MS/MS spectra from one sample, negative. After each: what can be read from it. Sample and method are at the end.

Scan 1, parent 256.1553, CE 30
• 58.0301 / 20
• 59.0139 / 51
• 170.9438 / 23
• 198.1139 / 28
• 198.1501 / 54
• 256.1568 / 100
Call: Best ion formula, uncertain: C13H22NO4-. A better scan would help confirm this. The spectrum may be mixed. Retention time: 0.8 min.
Peak formulas, by exact mass: 256.1568 C13H22NO4- precursor; 198.1501 C11H20NO2- (C2H2O2 lost); 198.1139 C10H16NO3- (C3H6O lost); 59.0139 C2H3O2-; 58.0301 C2H4NO-

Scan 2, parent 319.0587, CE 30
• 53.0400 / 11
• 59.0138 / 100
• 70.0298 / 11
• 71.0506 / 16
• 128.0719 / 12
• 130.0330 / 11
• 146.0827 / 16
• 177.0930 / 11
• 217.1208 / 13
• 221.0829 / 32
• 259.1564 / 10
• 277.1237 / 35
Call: Precursor loses H3PO4 to 221.0829. The spectrum may be mixed. Retention time: 0.8 min.

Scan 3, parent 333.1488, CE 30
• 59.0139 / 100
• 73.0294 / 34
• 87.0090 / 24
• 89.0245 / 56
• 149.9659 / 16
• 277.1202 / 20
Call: C14H25N2O5S-; most likely C14H26N2O5S as [M-H]-. No structure assigned. A better scan would help confirm this. The spectrum may be mixed. Retention time: 0.8 min.
Peak formulas, by exact mass: 89.0245 C3H5O3-; 87.0090 C3H3O3-; 73.0294 C3H5O2-; 59.0139 C2H3O2-
Possible structures for C14H26N2O5S [M-H]- (probability): CCC(=O)OCC(C)(C)C(O)C(=O)NCCC(=O)NCCS, p=35%; not listed, p=65%

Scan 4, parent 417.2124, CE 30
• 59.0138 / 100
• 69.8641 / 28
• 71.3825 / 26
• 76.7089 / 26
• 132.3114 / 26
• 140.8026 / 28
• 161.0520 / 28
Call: Ion formula C20H33O9-; adduct and structure open. A better scan would help confirm this. Much of the strong signal is not assigned to this ion. The spectrum may be mixed. Retention time: 0.8 min.

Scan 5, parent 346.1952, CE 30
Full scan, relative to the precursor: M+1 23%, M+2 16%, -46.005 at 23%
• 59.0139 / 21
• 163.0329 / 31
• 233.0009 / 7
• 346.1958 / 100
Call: Ion formula C17H29O7-; adduct and structure open. What was isolated is the M+1 isotope of that ion. Retention time: 0.8 min.

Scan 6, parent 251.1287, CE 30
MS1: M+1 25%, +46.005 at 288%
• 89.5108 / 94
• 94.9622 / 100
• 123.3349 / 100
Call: Best ion formula, uncertain: C14H19O4-. A better scan would help confirm this. Much of the strong signal is not assigned to this ion. Retention time: 0.8 min.

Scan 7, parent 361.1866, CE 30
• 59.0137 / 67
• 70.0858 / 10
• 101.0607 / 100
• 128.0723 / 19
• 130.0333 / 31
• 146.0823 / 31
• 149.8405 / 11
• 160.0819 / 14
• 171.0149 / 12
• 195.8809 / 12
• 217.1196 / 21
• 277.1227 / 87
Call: Probably not a sample metabolite as such: magnesium adduct ion, MgC16H32NO4Cl-. The spectrum may be mixed. Retention time: 0.8 min.

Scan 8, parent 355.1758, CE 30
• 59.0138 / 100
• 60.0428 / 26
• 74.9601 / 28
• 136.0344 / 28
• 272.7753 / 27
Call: Best ion formula, uncertain: C18H27O7-. The spectrum may be mixed. Retention time: 0.8 min.

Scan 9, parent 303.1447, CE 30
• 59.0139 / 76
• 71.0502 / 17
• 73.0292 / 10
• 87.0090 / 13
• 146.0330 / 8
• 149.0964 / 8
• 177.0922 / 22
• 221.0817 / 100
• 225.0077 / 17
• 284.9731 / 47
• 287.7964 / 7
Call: Ion formula C14H23O7-; adduct and structure open. A better scan would help confirm this. The spectrum may be mixed. Retention time: 0.8 min.
Peak formulas, by exact mass: 221.0817 C12H13O4- (C2H10O3 lost); 177.0922 C11H13O2-; 149.0964 C10H13O-; 87.0090 C3H3O3-; 73.0292 C3H5O2-; 71.0502 C4H7O-; 59.0139 C2H3O2-

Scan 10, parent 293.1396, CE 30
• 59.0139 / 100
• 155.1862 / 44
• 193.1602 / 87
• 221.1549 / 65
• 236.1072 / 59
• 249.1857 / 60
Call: Best ion formula, uncertain: C16H21O5-. The spectrum may be mixed. Retention time: 0.8 min.
Peak formulas, by exact mass: 221.1549 C14H21O2- (C2O3 lost); 193.1602 C13H21O- (C3O4 lost); 59.0139 C2H3O2-

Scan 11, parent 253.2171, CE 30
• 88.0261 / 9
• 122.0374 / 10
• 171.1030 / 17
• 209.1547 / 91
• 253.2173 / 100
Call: C16H29O2-; most likely C16H30O2 as [M-H]-. No structure assigned. The spectrum may be mixed. Retention time: 0.8 min.
Peak formulas, by exact mass: 253.2173 C16H29O2- precursor; 209.1547 C13H21O2- (C3H8 lost)

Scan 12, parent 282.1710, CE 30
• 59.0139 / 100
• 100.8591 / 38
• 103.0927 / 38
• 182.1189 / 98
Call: Best ion formula, uncertain: C15H24NO4-. The spectrum may be mixed. Retention time: 0.8 min.
Peak formulas, by exact mass: 182.1189 C10H16NO2-; 59.0139 C2H3O2-

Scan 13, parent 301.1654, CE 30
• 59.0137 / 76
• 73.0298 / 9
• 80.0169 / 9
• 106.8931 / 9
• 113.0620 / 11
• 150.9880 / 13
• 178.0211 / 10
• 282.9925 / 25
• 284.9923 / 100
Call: Best ion formula, uncertain: C15H25O6-. The spectrum may be mixed. Retention time: 0.8 min.

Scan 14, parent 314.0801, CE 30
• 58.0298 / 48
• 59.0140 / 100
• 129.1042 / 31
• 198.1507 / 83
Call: Best ion formula, uncertain: C14H17ClNO5-. Another ion of the same compound would help confirm this. The spectrum may be mixed. Retention time: 0.8 min.
Peak formulas, by exact mass: 59.0140 C2H3O2-; 58.0298 C2H4NO-

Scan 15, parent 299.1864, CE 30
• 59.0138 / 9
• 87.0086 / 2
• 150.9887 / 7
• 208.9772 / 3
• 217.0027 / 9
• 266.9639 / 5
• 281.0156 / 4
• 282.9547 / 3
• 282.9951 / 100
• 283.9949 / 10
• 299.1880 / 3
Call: Best ion formula, uncertain: C16H27O5-. A better scan would help confirm this. The spectrum may be mixed. Retention time: 0.8 min.

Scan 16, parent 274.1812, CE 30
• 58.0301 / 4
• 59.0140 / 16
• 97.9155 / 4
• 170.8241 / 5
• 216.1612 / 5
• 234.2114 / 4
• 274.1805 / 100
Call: Best ion formula, uncertain: C17H24NO2-. A better scan would help confirm this. The spectrum may be mixed. Retention time: 0.8 min.
Peak formulas, by exact mass: 274.1805 C17H24NO2- precursor; 59.0140 C2H3O2-; 58.0301 C2H4NO-

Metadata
MS platform: Thermo Orbitrap ID-X Tribrid
Run type: pooled QC
Method: negative mode lipidomics, C18
Run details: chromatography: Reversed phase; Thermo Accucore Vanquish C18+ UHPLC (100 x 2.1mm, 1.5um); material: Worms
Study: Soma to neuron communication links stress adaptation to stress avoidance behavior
